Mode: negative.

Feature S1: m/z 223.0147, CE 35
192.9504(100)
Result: Likely inorganic or metal-containing ion.

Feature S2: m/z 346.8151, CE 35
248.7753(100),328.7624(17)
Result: Likely inorganic or metal-containing ion.

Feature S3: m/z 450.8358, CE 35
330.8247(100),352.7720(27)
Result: Likely inorganic or metal-containing ion. A better scan would help confirm this.

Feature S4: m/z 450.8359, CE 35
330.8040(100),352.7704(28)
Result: Likely inorganic or metal-containing ion.

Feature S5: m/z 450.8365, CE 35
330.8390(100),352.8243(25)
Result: Likely inorganic or metal-containing ion. A better scan would help confirm this.

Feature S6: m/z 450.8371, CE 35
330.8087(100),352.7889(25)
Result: Likely inorganic or metal-containing ion. A better scan would help confirm this.

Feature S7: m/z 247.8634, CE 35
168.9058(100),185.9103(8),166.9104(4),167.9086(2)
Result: Likely inorganic or metal-containing ion.

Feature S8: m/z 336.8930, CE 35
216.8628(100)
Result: Likely inorganic or metal-containing ion. A better scan would help confirm this.
